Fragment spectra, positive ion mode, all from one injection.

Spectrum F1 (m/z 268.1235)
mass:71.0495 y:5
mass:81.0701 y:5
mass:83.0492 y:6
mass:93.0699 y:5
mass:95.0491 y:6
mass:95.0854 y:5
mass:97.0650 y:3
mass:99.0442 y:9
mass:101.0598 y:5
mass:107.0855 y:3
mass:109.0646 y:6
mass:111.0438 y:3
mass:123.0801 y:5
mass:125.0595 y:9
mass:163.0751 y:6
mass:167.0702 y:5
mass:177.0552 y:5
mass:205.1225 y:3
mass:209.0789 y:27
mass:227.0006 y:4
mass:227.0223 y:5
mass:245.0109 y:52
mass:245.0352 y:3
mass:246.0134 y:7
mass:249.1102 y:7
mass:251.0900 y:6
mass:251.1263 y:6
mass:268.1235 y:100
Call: No confident formula. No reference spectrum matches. Elutes at 80 s.

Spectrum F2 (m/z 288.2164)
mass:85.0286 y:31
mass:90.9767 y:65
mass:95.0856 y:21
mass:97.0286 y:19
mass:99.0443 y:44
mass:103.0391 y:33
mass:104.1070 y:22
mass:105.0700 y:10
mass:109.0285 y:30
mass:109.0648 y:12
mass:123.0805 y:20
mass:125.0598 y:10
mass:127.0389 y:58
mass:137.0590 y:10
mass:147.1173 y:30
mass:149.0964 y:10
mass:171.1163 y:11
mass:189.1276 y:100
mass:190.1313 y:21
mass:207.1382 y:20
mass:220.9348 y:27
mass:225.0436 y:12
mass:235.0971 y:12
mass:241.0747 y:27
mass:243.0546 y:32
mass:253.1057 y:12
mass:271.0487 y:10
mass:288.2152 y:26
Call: Ion formula probably C15H30NO4+. A better scan would help confirm this. Elutes at 76 s.
Peak formulas, by exact mass: 288.2152 = precursor; 207.1382 = C13H19O2+ (C2H11NO2 lost); 189.1276 = C13H17O+ (C2H13NO3 lost); 171.1163 = C13H15+ (C2H15NO4 lost); 149.0964 = C10H13O+ (C5H17NO3 lost); 147.1173 = C11H15+ (C4H15NO4 lost); 137.0590 = C8H9O2+ (C7H21NO2 lost); 127.0389 = C6H7O3+ (C9H23NO lost); 125.0598 = C7H9O2+ (C8H21NO2 lost); 109.0648 = C7H9O+ (C8H21NO3 lost); 109.0285 = C6H5O2+ (C9H25NO2 lost); 105.0700 = C8H9+ (C7H21NO4 lost); 104.1070 = C5H14NO+ (C10H16O3 lost); 103.0391 = C4H7O3+ (C11H23NO lost); 99.0443 = C5H7O2+ (C10H23NO2 lost); 97.0286 = C5H5O2+ (C10H25NO2 lost); 95.0856 = C7H11+ (C8H19NO4 lost); 85.0286 = C4H5O2+

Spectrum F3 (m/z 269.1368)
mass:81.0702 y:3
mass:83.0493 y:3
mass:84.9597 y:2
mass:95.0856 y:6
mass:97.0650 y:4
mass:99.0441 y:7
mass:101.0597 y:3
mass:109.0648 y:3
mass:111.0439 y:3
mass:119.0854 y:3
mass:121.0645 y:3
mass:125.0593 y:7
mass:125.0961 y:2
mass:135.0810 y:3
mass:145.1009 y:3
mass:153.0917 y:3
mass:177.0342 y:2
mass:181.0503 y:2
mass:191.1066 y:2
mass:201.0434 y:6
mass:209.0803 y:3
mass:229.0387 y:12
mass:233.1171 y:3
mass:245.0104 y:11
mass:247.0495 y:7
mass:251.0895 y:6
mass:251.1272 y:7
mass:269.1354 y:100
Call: Losses from the precursor: H2O to 251.1272, 2 H2O to 233.1171. Small ions: 145.1009 C11H13+, 119.0854 C9H11+, 95.0856 C7H11+, 81.0702 C6H9+. No confident formula. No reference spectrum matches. Elutes at 79 s.

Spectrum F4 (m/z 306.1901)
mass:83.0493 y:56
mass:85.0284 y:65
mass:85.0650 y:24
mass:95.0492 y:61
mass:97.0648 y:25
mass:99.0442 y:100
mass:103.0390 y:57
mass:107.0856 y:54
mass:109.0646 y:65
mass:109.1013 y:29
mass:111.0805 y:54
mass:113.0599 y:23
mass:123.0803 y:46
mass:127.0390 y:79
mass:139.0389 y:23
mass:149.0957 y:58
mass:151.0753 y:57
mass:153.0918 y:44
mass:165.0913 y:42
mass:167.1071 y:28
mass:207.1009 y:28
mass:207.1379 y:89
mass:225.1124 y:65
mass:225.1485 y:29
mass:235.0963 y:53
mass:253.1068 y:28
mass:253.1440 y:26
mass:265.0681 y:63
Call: Ion C14H28NO6+, likely [M+NH4]+ of C14H24O6; structure open. A better scan would help confirm this. Elutes at 82 s.
Peak formulas, by exact mass: 253.1440 = C14H21O4+ (2 H2O + NH3 lost); 225.1485 = C13H21O3+ (CH7NO3 lost); 225.1124 = C12H17O4+ (C2H11NO2 lost); 207.1379 = C13H19O2+ (CH9NO4 lost); 207.1009 = C12H15O3+ (C2H13NO3 lost); 167.1071 = C10H15O2+ (C4H13NO4 lost); 165.0913 = C10H13O2+ (C4H15NO4 lost); 153.0918 = C9H13O2+ (C5H15NO4 lost); 151.0753 = C9H11O2+ (C5H17NO4 lost); 149.0957 = C10H13O+ (C4H15NO5 lost); 139.0389 = C7H7O3+ (C7H21NO3 lost); 127.0390 = C6H7O3+ (C8H21NO3 lost); 113.0599 = C6H9O2+ (C8H19NO4 lost); 111.0805 = C7H11O+ (C7H17NO5 lost); 109.1013 = C8H13+ (C6H15NO6 lost); 109.0646 = C7H9O+ (C7H19NO5 lost); 107.0856 = C8H11+ (C6H17NO6 lost); 103.0390 = C4H7O3+; 99.0442 = C5H7O2+; 97.0648 = C6H9O+; 95.0492 = C6H7O+; 85.0650 = C5H9O+; 85.0284 = C4H5O2+; 83.0493 = C5H7O+

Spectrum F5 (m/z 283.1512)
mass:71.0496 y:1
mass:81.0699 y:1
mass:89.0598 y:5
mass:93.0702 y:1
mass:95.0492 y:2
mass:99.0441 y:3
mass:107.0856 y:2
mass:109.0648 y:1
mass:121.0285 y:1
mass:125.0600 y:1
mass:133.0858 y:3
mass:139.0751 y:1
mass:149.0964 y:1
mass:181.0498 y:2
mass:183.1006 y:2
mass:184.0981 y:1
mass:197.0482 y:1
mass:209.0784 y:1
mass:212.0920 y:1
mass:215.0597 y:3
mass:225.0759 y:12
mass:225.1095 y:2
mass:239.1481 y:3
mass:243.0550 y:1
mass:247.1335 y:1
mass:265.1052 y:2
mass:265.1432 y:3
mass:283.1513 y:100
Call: Ion formula probably C13H24NaO5+. A better scan would help confirm this. Elutes at 80 s.

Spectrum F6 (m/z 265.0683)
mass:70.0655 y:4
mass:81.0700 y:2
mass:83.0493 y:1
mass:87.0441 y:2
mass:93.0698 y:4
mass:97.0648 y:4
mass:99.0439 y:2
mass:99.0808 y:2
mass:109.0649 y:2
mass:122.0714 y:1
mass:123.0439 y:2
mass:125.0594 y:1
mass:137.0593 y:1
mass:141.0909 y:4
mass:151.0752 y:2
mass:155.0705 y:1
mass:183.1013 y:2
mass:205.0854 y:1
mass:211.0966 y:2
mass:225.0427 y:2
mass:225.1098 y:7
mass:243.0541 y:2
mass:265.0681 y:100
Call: Small ions: 93.0698 C7H9+, 87.0441 C4H7O2+, 81.0700 C6H9+, 70.0655 C4H8N+. Commonly read as 70.0655 (proline immonium), though other structures fit. No confident formula. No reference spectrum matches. Elutes at 77 s.

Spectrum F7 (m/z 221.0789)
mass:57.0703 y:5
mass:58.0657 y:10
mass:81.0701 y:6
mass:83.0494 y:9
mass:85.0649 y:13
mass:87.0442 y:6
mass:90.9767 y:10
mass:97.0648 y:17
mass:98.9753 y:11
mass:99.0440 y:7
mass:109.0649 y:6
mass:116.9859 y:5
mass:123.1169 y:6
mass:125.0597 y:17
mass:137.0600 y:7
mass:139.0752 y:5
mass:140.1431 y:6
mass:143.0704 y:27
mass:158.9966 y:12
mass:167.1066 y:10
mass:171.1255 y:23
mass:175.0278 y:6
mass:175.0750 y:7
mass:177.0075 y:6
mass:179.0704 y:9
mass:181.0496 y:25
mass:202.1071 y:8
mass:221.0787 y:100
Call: Ion C10H14NaO4+, likely [M+Na]+ of C10H14O4; structure open. A better scan would help confirm this. Elutes at 82 s.
Peak formulas, by exact mass: 221.0787 = precursor; 179.0704 = C10H11O3+ (H3NaO lost); 143.0704 = C7H11O3+ (C3H3NaO lost); 139.0752 = C8H11O2+ (C2H3NaO2 lost); 137.0600 = C8H9O2+ (C2H5NaO2 lost); 125.0597 = C7H9O2+ (C3H5NaO2 lost); 109.0649 = C7H9O+ (C3H5NaO3 lost); 99.0440 = C5H7O2+ (C5H7NaO2 lost); 97.0648 = C6H9O+ (C4H5NaO3 lost); 87.0442 = C4H7O2+ (C6H7NaO2 lost); 85.0649 = C5H9O+ (C5H5NaO3 lost); 83.0494 = C5H7O+ (C5H7NaO3 lost); 81.0701 = C6H9+ (C4H5NaO4 lost); 57.0703 = C4H9+ (C6H5NaO4 lost)
Ranked candidates for C10H14O4 [M+Na]+: Guaifenesin, COc1ccccc1OCC(O)CO: 14%; not listed: 86%

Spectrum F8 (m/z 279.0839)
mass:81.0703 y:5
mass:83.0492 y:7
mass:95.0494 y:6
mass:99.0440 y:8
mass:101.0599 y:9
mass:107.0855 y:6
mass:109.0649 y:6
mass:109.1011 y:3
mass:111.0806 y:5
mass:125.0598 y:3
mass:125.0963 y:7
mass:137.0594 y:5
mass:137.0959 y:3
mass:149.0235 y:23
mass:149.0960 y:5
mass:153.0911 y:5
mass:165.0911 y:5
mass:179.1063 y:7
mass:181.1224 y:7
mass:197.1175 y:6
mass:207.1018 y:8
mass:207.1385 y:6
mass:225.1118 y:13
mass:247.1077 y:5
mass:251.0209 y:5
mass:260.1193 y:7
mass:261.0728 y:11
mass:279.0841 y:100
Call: Ion formula probably C12H16NaO6+. Elutes at 81 s.
Peak formulas, by exact mass: 279.0841 = precursor; 261.0728 = C12H14NaO5+ (H2O lost); 165.0911 = C10H13O2+ (C2H3NaO4 lost); 153.0911 = C9H13O2+ (C3H3NaO4 lost); 149.0960 = C10H13O+ (C2H3NaO5 lost); 149.0235 = C8H5O3+ (C4H11NaO3 lost); 137.0959 = C9H13O+ (C3H3NaO5 lost); 137.0594 = C8H9O2+ (C4H7NaO4 lost); 125.0598 = C7H9O2+ (C5H7NaO4 lost); 111.0806 = C7H11O+ (C5H5NaO5 lost); 109.1011 = C8H13+ (C4H3NaO6 lost); 109.0649 = C7H9O+ (C5H7NaO5 lost); 107.0855 = C8H11+ (C4H5NaO6 lost); 101.0599 = C5H9O2+ (C7H7NaO4 lost); 99.0440 = C5H7O2+ (C7H9NaO4 lost); 95.0494 = C6H7O+ (C6H9NaO5 lost); 83.0492 = C5H7O+ (C7H9NaO5 lost); 81.0703 = C6H9+ (C6H7NaO6 lost)

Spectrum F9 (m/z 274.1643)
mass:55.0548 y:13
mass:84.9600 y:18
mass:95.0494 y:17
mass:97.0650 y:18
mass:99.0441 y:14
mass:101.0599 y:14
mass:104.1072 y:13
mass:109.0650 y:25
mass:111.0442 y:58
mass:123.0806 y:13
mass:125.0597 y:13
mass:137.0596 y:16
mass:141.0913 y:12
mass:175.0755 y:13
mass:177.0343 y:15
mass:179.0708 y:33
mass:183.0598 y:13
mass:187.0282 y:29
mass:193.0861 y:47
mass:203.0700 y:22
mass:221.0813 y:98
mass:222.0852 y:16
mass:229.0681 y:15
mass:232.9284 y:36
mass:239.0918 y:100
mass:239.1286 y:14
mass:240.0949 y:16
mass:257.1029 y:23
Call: Ion formula probably C13H24NO5+. A better scan would help confirm this. Much of the strong signal is not assigned to this ion. Elutes at 75 s.

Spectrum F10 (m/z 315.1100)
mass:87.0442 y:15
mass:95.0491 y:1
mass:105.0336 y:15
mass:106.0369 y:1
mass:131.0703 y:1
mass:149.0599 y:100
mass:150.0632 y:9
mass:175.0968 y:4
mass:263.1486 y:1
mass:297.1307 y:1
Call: Small ions: 87.0442 C4H7O2+. Ranked ion formulas (unconfirmed): C15H15N4O4+ (92% of fragment height). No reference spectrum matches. Elutes at 76 s.

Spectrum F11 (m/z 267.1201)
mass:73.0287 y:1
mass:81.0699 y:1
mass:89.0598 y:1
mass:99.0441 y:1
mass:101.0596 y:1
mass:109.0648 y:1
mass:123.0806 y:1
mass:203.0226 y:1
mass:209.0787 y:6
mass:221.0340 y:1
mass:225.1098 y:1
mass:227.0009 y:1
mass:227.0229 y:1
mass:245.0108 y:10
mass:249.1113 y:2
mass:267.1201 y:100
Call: Ion formula C12H20NaO5+; adduct and structure open. A better scan would help confirm this. Elutes at 81 s.

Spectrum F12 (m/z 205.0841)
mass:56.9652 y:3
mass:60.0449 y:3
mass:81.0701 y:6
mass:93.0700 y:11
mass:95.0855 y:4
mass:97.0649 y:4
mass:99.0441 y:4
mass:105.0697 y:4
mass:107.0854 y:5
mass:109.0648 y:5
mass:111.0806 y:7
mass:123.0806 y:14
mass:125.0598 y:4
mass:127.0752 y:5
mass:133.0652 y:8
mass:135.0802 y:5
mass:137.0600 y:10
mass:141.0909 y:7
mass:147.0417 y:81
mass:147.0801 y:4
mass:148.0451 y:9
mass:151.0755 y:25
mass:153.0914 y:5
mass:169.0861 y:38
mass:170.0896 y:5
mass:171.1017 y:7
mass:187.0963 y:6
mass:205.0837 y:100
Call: Ion C10H14NaO3+, likely [M+Na]+ of C10H14O3; structure open. A better scan would help confirm this. Elutes at 81 s.
Peak formulas, by exact mass: 205.0837 = precursor; 169.0861 = C9H13O3+ (CHNa lost); 153.0914 = C9H13O2+ (CHNaO lost); 151.0755 = C9H11O2+ (CH3NaO lost); 147.0801 = C10H11O+ (H3NaO2 lost); 147.0417 = C7H8NaO2+ (C3H6O lost); 141.0909 = C8H13O2+ (C2HNaO lost); 137.0600 = C8H9O2+ (C2H5NaO lost); 135.0802 = C9H11O+ (CH3NaO2 lost); 133.0652 = C9H9O+ (CH5NaO2 lost); 127.0752 = C7H11O2+ (C3H3NaO lost); 125.0598 = C7H9O2+ (C3H5NaO lost); 111.0806 = C7H11O+ (C3H3NaO2 lost); 109.0648 = C7H9O+ (C3H5NaO2 lost); 107.0854 = C8H11+ (C2H3NaO3 lost); 105.0697 = C8H9+ (C2H5NaO3 lost); 99.0441 = C5H7O2+ (C5H7NaO lost); 97.0649 = C6H9O+ (C4H5NaO2 lost); 95.0855 = C7H11+ (C3H3NaO3 lost); 93.0700 = C7H9+ (C3H5NaO3 lost); 81.0701 = C6H9+ (C4H5NaO3 lost)

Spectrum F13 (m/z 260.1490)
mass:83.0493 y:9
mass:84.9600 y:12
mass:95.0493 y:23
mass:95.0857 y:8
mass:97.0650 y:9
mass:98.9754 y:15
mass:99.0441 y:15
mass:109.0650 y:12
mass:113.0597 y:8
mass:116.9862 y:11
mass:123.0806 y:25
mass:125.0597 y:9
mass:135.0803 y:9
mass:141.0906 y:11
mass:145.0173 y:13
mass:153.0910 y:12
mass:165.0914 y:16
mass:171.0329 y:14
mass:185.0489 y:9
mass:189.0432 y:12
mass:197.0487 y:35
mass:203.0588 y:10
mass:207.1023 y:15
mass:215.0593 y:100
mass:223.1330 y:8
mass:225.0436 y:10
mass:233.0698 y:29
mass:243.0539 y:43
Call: Ion formula probably C12H22NO5+. A better scan would help confirm this. Much of the strong signal is not assigned to this ion. Elutes at 75 s.

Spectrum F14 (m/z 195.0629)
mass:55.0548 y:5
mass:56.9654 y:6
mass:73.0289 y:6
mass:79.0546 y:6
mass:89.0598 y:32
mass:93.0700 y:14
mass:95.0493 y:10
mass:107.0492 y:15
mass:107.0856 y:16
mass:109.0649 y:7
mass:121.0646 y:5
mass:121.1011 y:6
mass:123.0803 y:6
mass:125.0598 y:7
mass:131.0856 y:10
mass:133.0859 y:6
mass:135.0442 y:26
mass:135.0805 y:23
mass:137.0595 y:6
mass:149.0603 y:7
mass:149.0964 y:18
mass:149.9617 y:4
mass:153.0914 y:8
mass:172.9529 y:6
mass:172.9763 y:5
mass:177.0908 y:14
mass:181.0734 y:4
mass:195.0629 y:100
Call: Ion formula probably C8H12NaO4+. A better scan would help confirm this. Elutes at 79 s.
Peak formulas, by exact mass: 195.0629 = precursor; 137.0595 = C8H9O2+ (H3NaO2 lost); 135.0442 = C8H7O2+ (H5NaO2 lost); 125.0598 = C7H9O2+ (CH3NaO2 lost); 121.0646 = C8H9O+ (H3NaO3 lost); 109.0649 = C7H9O+ (CH3NaO3 lost); 107.0492 = C7H7O+ (CH5NaO3 lost); 95.0493 = C6H7O+ (C2H5NaO3 lost); 93.0700 = C7H9+ (CH3NaO4 lost); 89.0598 = C4H9O2+ (C4H3NaO2 lost); 79.0546 = C6H7+ (C2H5NaO4 lost); 73.0289 = C3H5O2+ (C5H7NaO2 lost); 55.0548 = C4H7+ (C4H5NaO4 lost)

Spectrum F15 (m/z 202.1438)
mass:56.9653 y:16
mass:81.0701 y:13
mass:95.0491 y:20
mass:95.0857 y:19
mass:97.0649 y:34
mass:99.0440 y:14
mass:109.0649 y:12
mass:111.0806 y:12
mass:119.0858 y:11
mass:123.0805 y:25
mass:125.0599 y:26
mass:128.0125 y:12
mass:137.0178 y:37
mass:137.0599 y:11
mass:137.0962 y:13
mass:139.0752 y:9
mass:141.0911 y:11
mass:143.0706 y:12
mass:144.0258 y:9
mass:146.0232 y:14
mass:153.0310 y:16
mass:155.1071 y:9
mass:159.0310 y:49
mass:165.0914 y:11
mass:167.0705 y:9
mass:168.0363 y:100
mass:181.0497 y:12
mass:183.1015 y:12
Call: Ion C10H20NO3+, likely [M+NH4]+ of C10H16O3; structure open. Much of the strong signal is not assigned to this ion. Elutes at 79 s.

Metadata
Sample origin: Homo sapiens
Mass spectrometer: Q Exactive
Material: arm skin swab
Extract: ethanol-water (9:1)
Time: day 0
Method: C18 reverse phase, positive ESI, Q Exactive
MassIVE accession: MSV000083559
